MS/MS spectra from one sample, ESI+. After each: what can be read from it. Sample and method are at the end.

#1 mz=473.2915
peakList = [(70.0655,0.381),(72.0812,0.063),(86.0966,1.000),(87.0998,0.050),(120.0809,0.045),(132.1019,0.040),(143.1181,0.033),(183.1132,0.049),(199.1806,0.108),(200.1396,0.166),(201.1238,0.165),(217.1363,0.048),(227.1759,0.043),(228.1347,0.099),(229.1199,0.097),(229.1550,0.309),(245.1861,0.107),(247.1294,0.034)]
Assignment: Small ions: 86.0966 C5H12N+, 72.0812 C4H10N+, 70.0655 C4H8N+. Often a marker: 86.0966 (leucine or isoleucine immonium), 70.0655 (proline immonium); isomers are possible. Observed at 164 s.

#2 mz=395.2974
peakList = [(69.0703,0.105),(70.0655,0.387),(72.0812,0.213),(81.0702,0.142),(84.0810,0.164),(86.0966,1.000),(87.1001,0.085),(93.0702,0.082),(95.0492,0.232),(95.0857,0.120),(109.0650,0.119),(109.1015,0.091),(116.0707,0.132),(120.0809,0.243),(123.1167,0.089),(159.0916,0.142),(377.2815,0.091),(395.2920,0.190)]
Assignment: Small ions: 159.0916 C10H11N2+, 123.1167 C9H15+, 116.0707 C5H10NO2+, 109.1015 C8H13+, 95.0857 C7H11+, 93.0702 C7H9+, 86.0966 C5H12N+, 84.0810 C5H10N+, 81.0702 C6H9+, 72.0812 C4H10N+, 70.0655 C4H8N+, 69.0703 C5H9+. Often a marker: 86.0966 (leucine or isoleucine immonium), 84.0810 (lysine or pipecolate immonium), 70.0655 (proline immonium); isomers are possible. Observed at 165 s.

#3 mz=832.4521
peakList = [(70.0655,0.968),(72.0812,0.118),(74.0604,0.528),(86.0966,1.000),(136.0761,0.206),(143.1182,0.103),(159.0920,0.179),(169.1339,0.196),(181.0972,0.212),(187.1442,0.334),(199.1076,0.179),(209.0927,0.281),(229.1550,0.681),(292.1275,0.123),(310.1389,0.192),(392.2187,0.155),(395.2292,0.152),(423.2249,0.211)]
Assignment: Small ions: 159.0920 C10H11N2+, 86.0966 C5H12N+, 74.0604 C3H8NO+, 72.0812 C4H10N+, 70.0655 C4H8N+. Often a marker: 159.0920 (tryptophan immonium), 86.0966 (leucine or isoleucine immonium), 70.0655 (proline immonium); isomers are possible. Observed at 172 s.

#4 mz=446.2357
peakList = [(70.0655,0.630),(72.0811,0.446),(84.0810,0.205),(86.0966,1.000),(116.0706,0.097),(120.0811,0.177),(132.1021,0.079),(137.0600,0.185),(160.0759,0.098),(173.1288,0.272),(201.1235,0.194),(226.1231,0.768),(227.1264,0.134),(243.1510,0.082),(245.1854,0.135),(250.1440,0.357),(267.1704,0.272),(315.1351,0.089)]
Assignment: Small ions: 116.0706 C5H10NO2+, 86.0966 C5H12N+, 84.0810 C5H10N+, 72.0811 C4H10N+, 70.0655 C4H8N+. Often a marker: 86.0966 (leucine or isoleucine immonium), 84.0810 (lysine or pipecolate immonium), 70.0655 (proline immonium); isomers are possible. Observed at 171 s.

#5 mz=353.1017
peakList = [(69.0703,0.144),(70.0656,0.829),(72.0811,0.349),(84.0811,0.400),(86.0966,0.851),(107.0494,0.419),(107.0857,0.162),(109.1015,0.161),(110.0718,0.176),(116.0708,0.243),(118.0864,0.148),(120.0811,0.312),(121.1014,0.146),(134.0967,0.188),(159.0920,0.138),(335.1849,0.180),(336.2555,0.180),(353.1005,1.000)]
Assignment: Small ions: 159.0920 C10H11N2+, 134.0967 C9H12N+, 121.1014 C9H13+, 118.0864 C5H12NO2+, 116.0708 C5H10NO2+, 109.1015 C8H13+, 107.0857 C8H11+, 86.0966 C5H12N+, 84.0811 C5H10N+, 72.0811 C4H10N+, 70.0656 C4H8N+, 69.0703 C5H9+. Often a marker: 159.0920 (tryptophan immonium), 86.0966 (leucine or isoleucine immonium), 84.0811 (lysine or pipecolate immonium); isomers are possible. Candidate ion formulas, none certain: C12H21N2O8S+ 0.11. Observed at 168 s.

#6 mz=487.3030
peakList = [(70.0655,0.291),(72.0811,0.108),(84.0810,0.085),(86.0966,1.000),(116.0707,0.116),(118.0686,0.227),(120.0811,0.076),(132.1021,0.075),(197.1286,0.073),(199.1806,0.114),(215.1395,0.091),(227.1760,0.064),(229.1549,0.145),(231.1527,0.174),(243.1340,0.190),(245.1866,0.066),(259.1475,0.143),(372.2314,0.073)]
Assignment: Small ions: 116.0707 C5H10NO2+, 86.0966 C5H12N+, 84.0810 C5H10N+, 72.0811 C4H10N+, 70.0655 C4H8N+. Often a marker: 86.0966 (leucine or isoleucine immonium), 70.0655 (proline immonium); isomers are possible. Observed at 169 s.

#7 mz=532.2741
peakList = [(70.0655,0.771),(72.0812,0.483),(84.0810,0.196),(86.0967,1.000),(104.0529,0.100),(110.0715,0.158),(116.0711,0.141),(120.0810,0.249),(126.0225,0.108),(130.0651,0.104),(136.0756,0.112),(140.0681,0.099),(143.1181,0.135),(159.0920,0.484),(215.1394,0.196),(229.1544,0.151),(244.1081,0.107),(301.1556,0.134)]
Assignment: Ion formula probably C26H38N5O7+. A better scan would help confirm this. (p = 0.66). Observed at 172 s.
Fragment ions: 70.0655 C4H8N+; 72.0812 C4H10N+; 84.0810 C5H10N+; 86.0967 C5H12N+; 110.0715 C5H8N3+; 116.0711 C5H10NO2+; 130.0651 C9H8N+; 136.0756 C8H10NO+; 143.1181 C7H15N2O+; 159.0920 C10H11N2+; 215.1394 C10H19N2O3+; 229.1544 C11H21N2O3+; 244.1081 C13H14N3O2+; 301.1556 C17H21N2O3+

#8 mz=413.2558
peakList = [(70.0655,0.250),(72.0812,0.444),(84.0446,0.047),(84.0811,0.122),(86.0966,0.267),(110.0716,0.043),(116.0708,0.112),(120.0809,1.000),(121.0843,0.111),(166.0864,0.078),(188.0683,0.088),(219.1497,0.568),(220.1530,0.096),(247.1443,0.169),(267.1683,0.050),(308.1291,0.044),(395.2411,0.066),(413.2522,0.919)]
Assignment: Small ions: 116.0708 C5H10NO2+, 86.0966 C5H12N+, 84.0811 C5H10N+, 72.0812 C4H10N+, 70.0655 C4H8N+. Often a marker: 86.0966 (leucine or isoleucine immonium), 70.0655 (proline immonium); isomers are possible. Candidate ion formulas, none certain: C23H33N4O3+ 0.09. Observed at 170 s.

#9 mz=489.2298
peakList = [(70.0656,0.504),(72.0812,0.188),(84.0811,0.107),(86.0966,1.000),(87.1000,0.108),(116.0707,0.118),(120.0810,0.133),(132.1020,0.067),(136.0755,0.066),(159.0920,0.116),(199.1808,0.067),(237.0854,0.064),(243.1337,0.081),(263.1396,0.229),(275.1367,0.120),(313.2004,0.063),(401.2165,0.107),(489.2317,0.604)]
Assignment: Small ions: 159.0920 C10H11N2+, 116.0707 C5H10NO2+, 86.0966 C5H12N+, 84.0811 C5H10N+, 72.0812 C4H10N+, 70.0656 C4H8N+. Often a marker: 86.0966 (leucine or isoleucine immonium), 70.0656 (proline immonium); isomers are possible. Observed at 165 s.

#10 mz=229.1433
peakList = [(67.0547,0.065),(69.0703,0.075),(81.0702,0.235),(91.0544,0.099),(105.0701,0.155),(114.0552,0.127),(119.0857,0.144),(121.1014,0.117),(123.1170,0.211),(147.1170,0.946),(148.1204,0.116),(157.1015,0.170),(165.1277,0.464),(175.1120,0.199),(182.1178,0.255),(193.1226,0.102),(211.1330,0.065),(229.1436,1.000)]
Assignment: Probably FA 12:2;O2, C12H20O4, as [M+H]+. (p = 0.77). Observed at 171 s.
Fragment ions: 67.0547 C5H7+; 69.0703 C5H9+; 81.0702 C6H9+; 91.0544 C7H7+; 105.0701 C8H9+; 119.0857 C9H11+; 121.1014 C9H13+; 123.1170 C9H15+; 147.1170 C11H15+ (loss of CH6O4); 157.1015 C12H13+ (loss of H8O4); 165.1277 C11H17O+ (loss of CH2O2 + H2O); 175.1120 C12H15O+ (loss of 3 H2O); 193.1226 C12H17O2+ (loss of 2 H2O); 211.1330 C12H19O3+ (loss of H2O); 229.1436 C12H21O4+ precursor

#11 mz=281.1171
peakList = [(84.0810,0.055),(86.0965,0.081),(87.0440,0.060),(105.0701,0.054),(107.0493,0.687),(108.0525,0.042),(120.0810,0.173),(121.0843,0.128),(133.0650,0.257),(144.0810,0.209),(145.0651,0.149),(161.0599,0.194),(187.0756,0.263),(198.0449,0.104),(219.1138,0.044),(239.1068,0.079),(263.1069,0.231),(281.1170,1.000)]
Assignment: Mass differences fit H2O to 263.1069, C2H2O to 239.1068. Small ions: 144.0810 C10H10N+, 105.0701 C8H9+, 87.0440 C4H7O2+, 86.0965 C5H12N+, 84.0810 C5H10N+. Observed at 166 s.

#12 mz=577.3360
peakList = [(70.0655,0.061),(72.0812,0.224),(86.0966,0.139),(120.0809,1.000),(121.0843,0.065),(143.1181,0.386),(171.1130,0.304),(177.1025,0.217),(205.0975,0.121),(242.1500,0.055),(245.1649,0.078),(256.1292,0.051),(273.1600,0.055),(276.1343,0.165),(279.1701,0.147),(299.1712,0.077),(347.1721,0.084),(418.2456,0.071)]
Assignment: Likely formula C28H44N6O7 ([M+H]+, ion C28H45N6O7+). (p = 0.88). Observed at 169 s.
Fragment ions: 70.0655 C4H8N+; 72.0812 C4H10N+; 86.0966 C5H12N+; 143.1181 C7H15N2O+; 171.1130 C8H15N2O2+; 177.1025 C10H13N2O+; 205.0975 C11H13N2O2+; 242.1500 C11H20N3O3+; 245.1649 C15H21N2O+; 256.1292 C11H18N3O4+; 273.1600 C16H21N2O2+; 276.1343 C14H18N3O3+; 279.1701 C15H23N2O3+; 299.1712 C13H23N4O4+; 347.1721 C17H23N4O4+; 418.2456 C21H32N5O4+

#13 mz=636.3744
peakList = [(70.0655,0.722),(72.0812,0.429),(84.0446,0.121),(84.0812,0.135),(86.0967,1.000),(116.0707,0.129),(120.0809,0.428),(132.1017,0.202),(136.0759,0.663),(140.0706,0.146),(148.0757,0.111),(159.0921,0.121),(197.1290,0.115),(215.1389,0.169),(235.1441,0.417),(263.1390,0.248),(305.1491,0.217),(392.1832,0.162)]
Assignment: Small ions: 116.0707 C5H10NO2+, 86.0967 C5H12N+, 84.0812 C5H10N+, 84.0446 C4H6NO+, 72.0812 C4H10N+, 70.0655 C4H8N+. Often a marker: 86.0967 (leucine or isoleucine immonium), 70.0655 (proline immonium); isomers are possible. Observed at 172 s.

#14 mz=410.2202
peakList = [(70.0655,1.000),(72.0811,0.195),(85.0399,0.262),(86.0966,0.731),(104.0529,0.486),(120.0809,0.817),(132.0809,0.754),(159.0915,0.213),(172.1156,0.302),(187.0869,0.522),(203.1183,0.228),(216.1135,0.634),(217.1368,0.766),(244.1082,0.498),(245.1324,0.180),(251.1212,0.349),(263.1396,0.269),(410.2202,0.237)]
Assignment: Small ions: 159.0915 C10H11N2+, 132.0809 C9H10N+, 86.0966 C5H12N+, 85.0399 C3H5N2O+, 72.0811 C4H10N+, 70.0655 C4H8N+. Often a marker: 159.0915 (tryptophan immonium), 86.0966 (leucine or isoleucine immonium), 70.0655 (proline immonium); isomers are possible. Observed at 168 s.

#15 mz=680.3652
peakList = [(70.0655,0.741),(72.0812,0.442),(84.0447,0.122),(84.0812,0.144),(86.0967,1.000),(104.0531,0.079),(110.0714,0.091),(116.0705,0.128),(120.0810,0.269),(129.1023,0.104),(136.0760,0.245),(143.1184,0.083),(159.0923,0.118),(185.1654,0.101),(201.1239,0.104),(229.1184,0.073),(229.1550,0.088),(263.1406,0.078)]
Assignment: Small ions: 143.1184 C7H15N2O+, 116.0705 C5H10NO2+, 86.0967 C5H12N+, 84.0812 C5H10N+, 84.0447 C4H6NO+, 72.0812 C4H10N+, 70.0655 C4H8N+. Often a marker: 86.0967 (leucine or isoleucine immonium), 70.0655 (proline immonium); isomers are possible. Observed at 166 s.

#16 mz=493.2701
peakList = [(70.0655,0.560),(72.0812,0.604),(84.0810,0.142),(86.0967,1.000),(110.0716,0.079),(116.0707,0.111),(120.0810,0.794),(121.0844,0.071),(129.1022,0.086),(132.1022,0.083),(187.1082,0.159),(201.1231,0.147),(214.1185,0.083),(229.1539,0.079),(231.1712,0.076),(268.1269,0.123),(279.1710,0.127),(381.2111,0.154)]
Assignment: Likely formula C24H36N4O7 ([M+H]+, ion C24H37N4O7+). (p = 0.80). Observed at 165 s.
Fragment ions: 70.0655 C4H8N+; 72.0812 C4H10N+; 84.0810 C5H10N+; 86.0967 C5H12N+; 110.0716 C5H8N3+; 116.0707 C5H10NO2+; 132.1022 C6H14NO2+; 187.1082 C8H15N2O3+; 201.1231 C9H17N2O3+; 214.1185 C9H16N3O3+; 229.1539 C11H21N2O3+; 231.1712 C11H23N2O3+; 279.1710 C15H23N2O3+

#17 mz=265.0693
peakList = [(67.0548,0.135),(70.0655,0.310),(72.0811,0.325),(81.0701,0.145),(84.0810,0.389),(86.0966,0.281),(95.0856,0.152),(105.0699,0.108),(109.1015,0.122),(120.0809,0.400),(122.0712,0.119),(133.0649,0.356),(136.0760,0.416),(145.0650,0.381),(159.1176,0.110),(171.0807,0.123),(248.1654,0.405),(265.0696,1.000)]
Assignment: Ion formula C12H10N4NaO2+; adduct and structure open. This ion alone may not settle the call. Observed at 165 s.

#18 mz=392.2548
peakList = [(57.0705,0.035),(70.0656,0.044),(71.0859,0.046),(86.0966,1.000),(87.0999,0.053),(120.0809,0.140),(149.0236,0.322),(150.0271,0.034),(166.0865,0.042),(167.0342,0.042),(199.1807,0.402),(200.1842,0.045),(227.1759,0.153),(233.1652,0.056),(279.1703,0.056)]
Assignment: [M+H]+ of C21H33N3O4; a weak lead is Leu-Leu-Phe, CC(C)CC(N)C(=O)NC(CC(C)C)C(=O)NC(Cc1ccccc1)C(=O)O or something close to it. (p = 0.52). Observed at 170 s.
Ranked candidates for C21H33N3O4 [M+H]+: Leu-Leu-Phe, CC(C)CC(N)C(=O)NC(CC(C)C)C(=O)NC(Cc1ccccc1)C(=O)O, p=0.23; Leu-Ile-Phe, CCC(C)C(NC(=O)C(N)CC(C)C)C(=O)NC(Cc1ccccc1)C(=O)O, p=0.10; Ile-Leu-Phe, CCC(C)C(N)C(=O)NC(CC(C)C)C(=O)NC(Cc1ccccc1)C(=O)O, p=0.06; Ile-Ile-Phe, CCC(C)C(N)C(=O)NC(C(=O)NC(Cc1ccccc1)C(=O)O)C(C)CC, p=0.06; none of these, p=0.55
Fragment ions: 70.0656 C4H8N+; 71.0859 C5H11+; 86.0966 C5H12N+; 149.0236 C8H5O3+; 166.0865 C9H12NO2+; 167.0342 C8H7O4+; 199.1807 C11H23N2O+; 227.1759 C12H23N2O2+; 233.1652 C14H21N2O+; 279.1703 C15H23N2O3+

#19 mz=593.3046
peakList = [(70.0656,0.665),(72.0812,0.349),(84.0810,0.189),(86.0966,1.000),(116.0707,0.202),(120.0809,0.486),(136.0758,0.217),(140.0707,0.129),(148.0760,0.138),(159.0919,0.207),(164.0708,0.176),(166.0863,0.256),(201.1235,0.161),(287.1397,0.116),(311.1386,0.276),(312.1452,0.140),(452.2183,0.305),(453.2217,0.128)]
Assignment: Ion formula probably C26H46KN6O7+. This ion alone may not settle the call. (p = 0.61). Observed at 168 s.
Fragment ions: 70.0656 C4H8N+; 72.0812 C4H10N+; 84.0810 C5H10N+; 86.0966 C5H12N+; 116.0707 C5H10NO2+; 136.0758 C8H10NO+; 140.0707 C7H10NO2+; 148.0760 C9H10NO+; 159.0919 C10H11N2+; 164.0708 C9H10NO2+; 166.0863 C9H12NO2+

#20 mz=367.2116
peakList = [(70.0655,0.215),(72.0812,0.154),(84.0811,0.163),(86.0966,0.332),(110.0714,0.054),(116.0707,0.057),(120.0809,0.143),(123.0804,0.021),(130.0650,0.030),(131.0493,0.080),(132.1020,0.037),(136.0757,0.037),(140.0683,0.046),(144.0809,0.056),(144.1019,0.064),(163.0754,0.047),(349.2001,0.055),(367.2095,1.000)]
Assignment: Mass differences fit H2O to 349.2001. Small ions: 144.0809 C10H10N+, 130.0650 C9H8N+, 116.0707 C5H10NO2+, 86.0966 C5H12N+, 84.0811 C5H10N+, 72.0812 C4H10N+, 70.0655 C4H8N+. Often a marker: 86.0966 (leucine or isoleucine immonium), 84.0811 (lysine or pipecolate immonium), 70.0655 (proline immonium); isomers are possible. Observed at 168 s.

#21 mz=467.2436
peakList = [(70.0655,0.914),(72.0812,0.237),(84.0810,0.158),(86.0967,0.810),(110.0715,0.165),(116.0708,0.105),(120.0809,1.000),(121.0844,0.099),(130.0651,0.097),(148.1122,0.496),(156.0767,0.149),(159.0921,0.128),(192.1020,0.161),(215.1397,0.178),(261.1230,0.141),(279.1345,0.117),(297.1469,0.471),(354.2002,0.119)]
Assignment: Small ions: 159.0921 C10H11N2+, 148.1122 C10H14N+, 130.0651 C9H8N+, 116.0708 C5H10NO2+, 86.0967 C5H12N+, 84.0810 C5H10N+, 72.0812 C4H10N+, 70.0655 C4H8N+. Often a marker: 86.0967 (leucine or isoleucine immonium), 84.0810 (lysine or pipecolate immonium), 70.0655 (proline immonium); isomers are possible. Observed at 166 s.

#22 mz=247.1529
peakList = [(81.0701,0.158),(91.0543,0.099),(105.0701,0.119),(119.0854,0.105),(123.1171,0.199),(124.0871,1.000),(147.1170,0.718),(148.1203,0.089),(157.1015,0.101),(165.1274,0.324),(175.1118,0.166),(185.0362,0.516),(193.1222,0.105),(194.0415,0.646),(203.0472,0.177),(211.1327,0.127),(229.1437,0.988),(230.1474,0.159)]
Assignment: Likely formula C12H22O5 ([M+H]+, ion C12H23O5+). (p = 0.82). Observed at 172 s.
Fragment ions: 81.0701 C6H9+; 91.0543 C7H7+; 105.0701 C8H9+; 119.0854 C9H11+; 123.1171 C9H15+; 147.1170 C11H15+; 157.1015 C12H13+ (loss of H10O5); 165.1274 C11H17O+ (loss of CH6O4); 175.1118 C12H15O+ (loss of H8O4); 193.1222 C12H17O2+ (loss of 3 H2O); 211.1327 C12H19O3+ (loss of 2 H2O); 229.1437 C12H21O4+ (loss of H2O)

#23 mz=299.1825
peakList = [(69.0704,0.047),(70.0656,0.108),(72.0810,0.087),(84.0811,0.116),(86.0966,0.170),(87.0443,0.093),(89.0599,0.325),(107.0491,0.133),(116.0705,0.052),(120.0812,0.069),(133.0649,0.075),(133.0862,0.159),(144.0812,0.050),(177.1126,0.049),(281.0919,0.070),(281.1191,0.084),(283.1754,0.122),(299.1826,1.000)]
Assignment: Small ions: 89.0599 C4H9O2+, 87.0443 C4H7O2+, 86.0966 C5H12N+, 84.0811 C5H10N+, 72.0810 C4H10N+, 70.0656 C4H8N+, 69.0704 C5H9+. Often a marker: 89.0599 (polyethylene glycol unit), 86.0966 (leucine or isoleucine immonium), 84.0811 (lysine or pipecolate immonium); isomers are possible. Observed at 168 s.

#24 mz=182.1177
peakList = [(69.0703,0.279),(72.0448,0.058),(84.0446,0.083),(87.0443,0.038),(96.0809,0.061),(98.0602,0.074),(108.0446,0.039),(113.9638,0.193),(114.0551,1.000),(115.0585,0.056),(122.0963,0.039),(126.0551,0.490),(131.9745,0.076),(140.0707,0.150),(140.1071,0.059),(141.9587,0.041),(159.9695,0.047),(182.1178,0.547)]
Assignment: Likely formula C10H15NO2 ([M+H]+, ion C10H16NO2+). (p = 0.88). Observed at 167 s.
Fragment ions: 69.0703 C5H9+; 72.0448 C3H6NO+; 84.0446 C4H6NO+ (loss of C6H10O); 96.0809 C6H10N+ (loss of C4H6O2); 98.0602 C5H8NO+ (loss of C5H8O); 114.0551 C5H8NO2+ (loss of C5H8); 126.0551 C6H8NO2+ (loss of C4H8); 140.0707 C7H10NO2+ (loss of C3H6); 140.1071 C8H14NO+ (loss of C2H2O); 182.1178 C10H16NO2+ precursor

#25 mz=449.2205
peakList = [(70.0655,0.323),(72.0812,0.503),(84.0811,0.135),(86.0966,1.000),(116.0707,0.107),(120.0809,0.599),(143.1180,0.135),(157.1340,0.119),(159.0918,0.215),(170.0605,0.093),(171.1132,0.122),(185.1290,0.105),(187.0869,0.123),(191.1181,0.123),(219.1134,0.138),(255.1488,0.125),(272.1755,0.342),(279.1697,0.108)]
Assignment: [M+H]+ of C22H32N4O4S; a weak lead is CSCCC(NC(=O)C(Cc1c[nH]c2ccccc12)NC(=O)C(N)CC(C)C)C(=O)O or something close to it. (p = 0.52). Observed at 168 s.
Fragment ions: 70.0655 C4H8N+; 72.0812 C4H10N+; 84.0811 C5H10N+; 86.0966 C5H12N+; 116.0707 C5H10NO2+; 143.1180 C7H15N2O+; 157.1340 C8H17N2O+; 159.0918 C10H11N2+; 171.1132 C8H15N2O2+; 185.1290 C9H17N2O2+; 187.0869 C11H11N2O+; 191.1181 C11H15N2O+; 219.1134 C12H15N2O2+; 272.1755 C16H22N3O+; 279.1697 C15H23N2O3+

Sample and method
Organism: Mus musculus
MS platform: QExactive
Material: feces
Strain: DBA/2J
Time: 1 week
Title: Mouse Paroxetine administration
